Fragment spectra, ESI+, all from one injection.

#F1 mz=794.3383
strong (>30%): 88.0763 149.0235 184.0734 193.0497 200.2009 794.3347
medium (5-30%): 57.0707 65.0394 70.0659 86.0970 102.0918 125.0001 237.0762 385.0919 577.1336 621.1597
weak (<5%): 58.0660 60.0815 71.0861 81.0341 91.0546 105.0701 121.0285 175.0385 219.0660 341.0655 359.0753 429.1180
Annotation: By mass alone: 102.0918 C5H12NO+, 88.0763 C4H10NO+, 86.0970 C5H12N+, 70.0659 C4H8N+. Often a marker: 70.0659 (proline immonium); isomers are possible. No confident formula. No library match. Collision energy 27.5.

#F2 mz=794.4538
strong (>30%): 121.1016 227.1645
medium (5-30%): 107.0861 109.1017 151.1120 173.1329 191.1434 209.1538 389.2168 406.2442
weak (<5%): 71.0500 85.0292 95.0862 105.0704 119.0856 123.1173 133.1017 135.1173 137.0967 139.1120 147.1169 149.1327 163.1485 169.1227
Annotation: Best ion formula, uncertain: C38H68NO16+. Collision energy 27.5.
Peak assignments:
- m/z 85.0292 C4H5O2+
- m/z 107.0861 C8H11+
- m/z 109.1017 C8H13+
- m/z 121.1016 C9H13+
- m/z 133.1017 C10H13+
- m/z 149.1327 C11H17+
- m/z 151.1120 C10H15O+
- m/z 163.1485 C12H19+
- m/z 173.1329 C13H17+
- m/z 191.1434 C13H19O+
- m/z 209.1538 C13H21O2+
- m/z 227.1645 C13H23O3+
- m/z 389.2168 C19H33O8+
- m/z 406.2442 C19H36NO8+

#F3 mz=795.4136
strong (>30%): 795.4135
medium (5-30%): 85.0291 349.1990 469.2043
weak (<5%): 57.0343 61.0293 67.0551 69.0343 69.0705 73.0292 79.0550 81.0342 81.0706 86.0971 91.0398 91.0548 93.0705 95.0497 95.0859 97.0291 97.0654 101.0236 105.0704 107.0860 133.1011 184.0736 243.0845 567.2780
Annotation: By mass alone: 133.1011 C10H13+, 107.0860 C8H11+, 105.0704 C8H9+, 101.0236 C4H5O3+, 97.0654 C6H9O+, 97.0291 C5H5O2+, 95.0859 C7H11+, 95.0497 C6H7O+, 93.0705 C7H9+, 91.0548 C7H7+, 91.0398 C3H7O3+, 86.0971 C5H12N+, 85.0291 C4H5O2+, 81.0706 C6H9+, 81.0342 C5H5O+, 79.0550 C6H7+, 73.0292 C3H5O2+, 69.0705 C5H9+. Often a marker: 91.0548 (benzyl or tropylium); isomers are possible. No confident formula. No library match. Collision energy 27.5.

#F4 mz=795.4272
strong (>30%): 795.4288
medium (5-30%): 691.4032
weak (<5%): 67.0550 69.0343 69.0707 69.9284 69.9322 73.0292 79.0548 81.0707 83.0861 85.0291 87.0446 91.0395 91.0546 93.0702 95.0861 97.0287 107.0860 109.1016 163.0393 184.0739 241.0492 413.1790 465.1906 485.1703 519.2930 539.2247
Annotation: By mass alone: 109.1016 C8H13+, 107.0860 C8H11+, 97.0287 C5H5O2+, 95.0861 C7H11+, 87.0446 C4H7O2+, 85.0291 C4H5O2+, 83.0861 C6H11+, 81.0707 C6H9+, 79.0548 C6H7+, 73.0292 C3H5O2+, 67.0550 C5H7+. No confident formula. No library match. Collision energy 27.5.

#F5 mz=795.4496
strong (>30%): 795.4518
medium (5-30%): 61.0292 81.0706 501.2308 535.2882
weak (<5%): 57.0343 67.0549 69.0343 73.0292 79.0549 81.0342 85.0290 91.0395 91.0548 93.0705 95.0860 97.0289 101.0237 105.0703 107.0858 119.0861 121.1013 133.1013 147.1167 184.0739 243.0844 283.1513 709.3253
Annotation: By mass alone: 147.1167 C11H15+, 133.1013 C10H13+, 121.1013 C9H13+, 119.0861 C9H11+, 107.0858 C8H11+, 105.0703 C8H9+, 101.0237 C4H5O3+, 97.0289 C5H5O2+, 95.0860 C7H11+, 93.0705 C7H9+, 91.0548 C7H7+, 91.0395 C3H7O3+, 85.0290 C4H5O2+, 81.0706 C6H9+, 81.0342 C5H5O+, 79.0549 C6H7+, 67.0549 C5H7+. Often a marker: 91.0548 (benzyl or tropylium); isomers are possible. No confident formula. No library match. Collision energy 27.5.

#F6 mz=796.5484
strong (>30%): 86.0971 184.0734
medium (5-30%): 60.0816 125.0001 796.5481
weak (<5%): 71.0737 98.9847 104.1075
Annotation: C44H79NO9P+; most likely C44H78NO9P as [M+H]+. No structure assigned. Likely class: Glycerophospholipids. Collision energy 27.5.
Peak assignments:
- m/z 60.0816 C3H10N+
- m/z 86.0971 C5H12N+
- m/z 125.0001 C2H6O4P+
- m/z 184.0734 C5H15NO4P+
- m/z 796.5481 C44H79NO9P+ (precursor)

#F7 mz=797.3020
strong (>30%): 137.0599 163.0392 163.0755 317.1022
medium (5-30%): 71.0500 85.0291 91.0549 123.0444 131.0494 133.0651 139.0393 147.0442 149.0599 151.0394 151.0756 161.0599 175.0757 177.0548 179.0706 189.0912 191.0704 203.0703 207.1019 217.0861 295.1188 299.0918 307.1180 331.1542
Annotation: Best ion formula, uncertain: C41H49O16+. Collision energy 27.5.
Peak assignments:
- m/z 71.0500 C4H7O+
- m/z 85.0291 C4H5O2+
- m/z 91.0549 C7H7+
- m/z 123.0444 C7H7O2+
- m/z 131.0494 C9H7O+
- m/z 133.0651 C9H9O+
- m/z 137.0599 C8H9O2+
- m/z 139.0393 C7H7O3+
- m/z 147.0442 C9H7O2+
- m/z 149.0599 C9H9O2+
- m/z 151.0394 C8H7O3+
- m/z 151.0756 C9H11O2+
- m/z 161.0599 C10H9O2+
- m/z 163.0392 C9H7O3+
- m/z 163.0755 C10H11O2+
- m/z 175.0757 C11H11O2+
- m/z 177.0548 C10H9O3+
- m/z 179.0706 C10H11O3+
- m/z 189.0912 C12H13O2+
- m/z 191.0704 C11H11O3+
- m/z 203.0703 C12H11O3+
- m/z 207.1019 C12H15O3+
- m/z 217.0861 C13H13O3+
- m/z 295.1188 C15H19O6+
- m/z 299.0918 C17H15O5+
- m/z 307.1180 C16H19O6+
- m/z 317.1022 C17H17O6+
- m/z 331.1542 C19H23O5+

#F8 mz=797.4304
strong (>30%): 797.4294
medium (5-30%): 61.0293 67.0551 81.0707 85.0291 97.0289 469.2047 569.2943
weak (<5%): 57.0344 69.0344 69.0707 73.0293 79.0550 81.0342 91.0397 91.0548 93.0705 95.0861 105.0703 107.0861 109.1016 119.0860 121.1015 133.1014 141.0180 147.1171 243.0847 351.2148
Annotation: Best ion formula, uncertain: C39H66NaO15+. Collision energy 27.5.
Peak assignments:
- m/z 57.0344 C3H5O+
- m/z 61.0293 C2H5O2+
- m/z 67.0551 C5H7+
- m/z 69.0344 C4H5O+
- m/z 69.0707 C5H9+
- m/z 73.0293 C3H5O2+
- m/z 79.0550 C6H7+
- m/z 81.0342 C5H5O+
- m/z 81.0707 C6H9+
- m/z 85.0291 C4H5O2+
- m/z 91.0397 C3H7O3+
- m/z 91.0548 C7H7+
- m/z 93.0705 C7H9+
- m/z 95.0861 C7H11+
- m/z 97.0289 C5H5O2+
- m/z 105.0703 C8H9+
- m/z 107.0861 C8H11+
- m/z 109.1016 C8H13+
- m/z 119.0860 C9H11+
- m/z 121.1015 C9H13+
- m/z 133.1014 C10H13+
- m/z 141.0180 C6H5O4+
- m/z 147.1171 C11H15+
- m/z 243.0847 C9H16NaO6+
- m/z 351.2148 C18H32NaO5+
- m/z 469.2047 C21H34NaO10+
- m/z 569.2943 C27H46NaO11+
- m/z 797.4294 C39H66NaO15+ (precursor)

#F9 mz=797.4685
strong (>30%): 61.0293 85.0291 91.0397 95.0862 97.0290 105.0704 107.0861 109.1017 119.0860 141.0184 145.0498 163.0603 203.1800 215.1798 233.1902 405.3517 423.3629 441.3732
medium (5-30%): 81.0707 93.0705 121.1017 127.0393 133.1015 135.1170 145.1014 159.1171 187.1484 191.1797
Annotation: [M+H]+ of C42H68O14; a weak lead is Soyasaponin III, CC1(C)CC(O)C2(C)CCC3(C)C(=CCC4C5(C)CCC(OC6OC(C(=O)O)C(O)C(O)C6OC6OC(CO)C(O)C(O)C6O)C(C)(CO)C5CCC43C)C2C1 or something close to it. Collision energy 27.5.
Chance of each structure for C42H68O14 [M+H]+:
- Soyasaponin III, CC1(C)CC(O)C2(C)CCC3(C)C(=CCC4C5(C)CCC(OC6OC(C(=O)O)C(O)C(O)C6OC6OC(CO)C(O)C(O)C6O)C(C)(CO)C5CCC43C)C2C1 0.29
- something else 0.71
Peak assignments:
- m/z 61.0293 C2H5O2+
- m/z 81.0707 C6H9+
- m/z 85.0291 C4H5O2+
- m/z 91.0397 C3H7O3+
- m/z 93.0705 C7H9+
- m/z 95.0862 C7H11+
- m/z 97.0290 C5H5O2+
- m/z 105.0704 C8H9+
- m/z 107.0861 C8H11+
- m/z 109.1017 C8H13+
- m/z 119.0860 C9H11+
- m/z 121.1017 C9H13+
- m/z 127.0393 C6H7O3+
- m/z 133.1015 C10H13+
- m/z 135.1170 C10H15+
- m/z 141.0184 C6H5O4+
- m/z 145.0498 C6H9O4+
- m/z 145.1014 C11H13+
- m/z 159.1171 C12H15+
- m/z 163.0603 C6H11O5+
- m/z 187.1484 C14H19+
- m/z 191.1797 C14H23+
- m/z 203.1800 C15H23+
- m/z 215.1798 C16H23+
- m/z 233.1902 C16H25O+
- m/z 405.3517 C30H45+
- m/z 423.3629 C30H47O+
- m/z 441.3732 C30H49O2+

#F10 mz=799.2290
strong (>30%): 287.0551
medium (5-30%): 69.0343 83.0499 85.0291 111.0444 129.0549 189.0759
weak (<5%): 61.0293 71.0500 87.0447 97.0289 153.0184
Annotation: [M+H]+ of C35H42O21; a weak lead is CC(=O)OC1C(C)OC(OCC2OC(Oc3c(-c4ccc(O)cc4)oc4cc(O)cc(O)c4c3=O)C(OC3OC(CO)C(O)C(O)C3O)C(O)C2O)C(O)C1O or something close to it. Likely class: Flavonoids. Collision energy 27.5.
Chance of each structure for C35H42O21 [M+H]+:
- CC(=O)OC1C(C)OC(OCC2OC(Oc3c(-c4ccc(O)cc4)oc4cc(O)cc(O)c4c3=O)C(OC3OC(CO)C(O)C(O)C3O)C(O)C2O)C(O)C1O 0.08
- CC(=O)OC1C(C)OC(OC2C(Oc3c(-c4ccc(O)cc4)oc4cc(OC5OC(CO)C(O)C(O)C5O)cc(O)c4c3=O)OC(CO)C(O)C2O)C(O)C1O (in silico) 0.05
- something else 0.87
Peak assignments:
- m/z 69.0343 C4H5O+
- m/z 83.0499 C5H7O+
- m/z 85.0291 C4H5O2+
- m/z 111.0444 C6H7O2+
- m/z 129.0549 C6H9O3+
- m/z 189.0759 C8H13O5+
- m/z 287.0551 C15H11O6+

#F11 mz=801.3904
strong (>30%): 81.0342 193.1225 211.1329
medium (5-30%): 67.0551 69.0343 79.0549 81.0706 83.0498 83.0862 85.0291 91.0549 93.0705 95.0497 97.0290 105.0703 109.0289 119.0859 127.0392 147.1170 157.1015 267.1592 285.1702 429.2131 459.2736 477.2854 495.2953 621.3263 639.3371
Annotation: Best ion formula, uncertain: C39H61O17+. Collision energy 27.5.
Peak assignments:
- m/z 67.0551 C5H7+
- m/z 69.0343 C4H5O+
- m/z 79.0549 C6H7+
- m/z 81.0342 C5H5O+
- m/z 81.0706 C6H9+
- m/z 83.0498 C5H7O+
- m/z 83.0862 C6H11+
- m/z 85.0291 C4H5O2+
- m/z 91.0549 C7H7+
- m/z 93.0705 C7H9+
- m/z 95.0497 C6H7O+
- m/z 97.0290 C5H5O2+
- m/z 105.0703 C8H9+
- m/z 109.0289 C6H5O2+
- m/z 119.0859 C9H11+
- m/z 127.0392 C6H7O3+
- m/z 147.1170 C11H15+
- m/z 157.1015 C12H13+
- m/z 193.1225 C12H17O2+
- m/z 211.1329 C12H19O3+
- m/z 267.1592 C15H23O4+
- m/z 285.1702 C15H25O5+
- m/z 429.2131 C21H33O9+
- m/z 459.2736 C27H39O6+
- m/z 477.2854 C27H41O7+
- m/z 495.2953 C27H43O8+
- m/z 621.3263 C33H49O11+
- m/z 639.3371 C33H51O12+

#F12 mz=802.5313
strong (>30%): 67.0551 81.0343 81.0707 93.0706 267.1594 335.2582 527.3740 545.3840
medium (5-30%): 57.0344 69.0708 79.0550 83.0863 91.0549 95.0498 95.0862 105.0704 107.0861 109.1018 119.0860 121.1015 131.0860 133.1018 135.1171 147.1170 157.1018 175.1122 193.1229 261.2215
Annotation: By mass alone: 157.1018 C12H13+, 147.1170 C11H15+, 135.1171 C10H15+, 133.1018 C10H13+, 131.0860 C10H11+, 121.1015 C9H13+, 119.0860 C9H11+, 109.1018 C8H13+, 107.0861 C8H11+, 105.0704 C8H9+, 95.0862 C7H11+, 95.0498 C6H7O+, 93.0706 C7H9+, 91.0549 C7H7+, 83.0863 C6H11+, 81.0343 C5H5O+, 79.0550 C6H7+. Often a marker: 91.0549 (benzyl or tropylium); isomers are possible. No confident formula. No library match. Collision energy 27.5.

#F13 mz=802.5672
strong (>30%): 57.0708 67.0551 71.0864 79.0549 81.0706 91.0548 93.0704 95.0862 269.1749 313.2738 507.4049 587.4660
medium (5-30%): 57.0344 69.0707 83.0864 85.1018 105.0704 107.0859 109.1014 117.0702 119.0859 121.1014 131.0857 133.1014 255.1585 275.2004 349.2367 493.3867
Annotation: By mass alone: 133.1014 C10H13+, 131.0857 C10H11+, 121.1014 C9H13+, 119.0859 C9H11+, 117.0702 C9H9+, 109.1014 C8H13+, 107.0859 C8H11+, 105.0704 C8H9+, 95.0862 C7H11+, 93.0704 C7H9+, 91.0548 C7H7+, 85.1018 C6H13+, 81.0706 C6H9+, 79.0549 C6H7+. Often a marker: 91.0548 (benzyl or tropylium); isomers are possible. No confident formula. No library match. Collision energy 27.5.

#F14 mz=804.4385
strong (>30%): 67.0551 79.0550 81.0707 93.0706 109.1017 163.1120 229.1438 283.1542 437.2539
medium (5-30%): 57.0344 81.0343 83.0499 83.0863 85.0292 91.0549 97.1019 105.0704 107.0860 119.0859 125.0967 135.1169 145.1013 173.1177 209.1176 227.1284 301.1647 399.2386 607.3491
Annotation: Best ion formula, uncertain: C39H66NO16+. Collision energy 27.5.
Peak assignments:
- m/z 57.0344 C3H5O+
- m/z 67.0551 C5H7+
- m/z 79.0550 C6H7+
- m/z 81.0343 C5H5O+
- m/z 81.0707 C6H9+
- m/z 83.0499 C5H7O+
- m/z 83.0863 C6H11+
- m/z 85.0292 C4H5O2+
- m/z 91.0549 C7H7+
- m/z 93.0706 C7H9+
- m/z 97.1019 C7H13+
- m/z 105.0704 C8H9+
- m/z 107.0860 C8H11+
- m/z 109.1017 C8H13+
- m/z 119.0859 C9H11+
- m/z 125.0967 C8H13O+
- m/z 135.1169 C10H15+
- m/z 145.1013 C11H13+
- m/z 163.1120 C11H15O+
- m/z 173.1177 C9H17O3+
- m/z 209.1176 C12H17O3+
- m/z 227.1284 C12H19O4+
- m/z 229.1438 C12H21O4+
- m/z 283.1542 C15H23O5+
- m/z 301.1647 C15H25O6+
- m/z 399.2386 C21H35O7+
- m/z 437.2539 C24H37O7+
- m/z 607.3491 C33H51O10+

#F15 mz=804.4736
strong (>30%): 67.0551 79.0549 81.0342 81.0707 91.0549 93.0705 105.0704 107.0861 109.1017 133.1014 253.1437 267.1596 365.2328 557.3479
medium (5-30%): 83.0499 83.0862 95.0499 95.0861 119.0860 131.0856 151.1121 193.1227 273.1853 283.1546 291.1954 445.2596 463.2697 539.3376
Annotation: C40H70NO15+; most likely C40H66O15 as [M+NH4]+. No structure assigned. Collision energy 27.5.
Peak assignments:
- m/z 67.0551 C5H7+
- m/z 79.0549 C6H7+
- m/z 81.0342 C5H5O+
- m/z 81.0707 C6H9+
- m/z 83.0499 C5H7O+
- m/z 83.0862 C6H11+
- m/z 91.0549 C7H7+
- m/z 93.0705 C7H9+
- m/z 95.0499 C6H7O+
- m/z 95.0861 C7H11+
- m/z 105.0704 C8H9+
- m/z 107.0861 C8H11+
- m/z 109.1017 C8H13+
- m/z 119.0860 C9H11+
- m/z 131.0856 C10H11+
- m/z 133.1014 C10H13+
- m/z 151.1121 C10H15O+
- m/z 193.1227 C12H17O2+
- m/z 253.1437 C14H21O4+
- m/z 267.1596 C15H23O4+
- m/z 273.1853 C18H25O2+
- m/z 283.1546 C15H23O5+
- m/z 291.1954 C18H27O3+
- m/z 365.2328 C21H33O5+
- m/z 463.2697 C26H39O7+

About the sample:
Study organism: Camellia sinensis
MS platform: Q Exactive
Dataset: Reference metabolome of Camellia sinensis, several tissues, redundant spectra removed
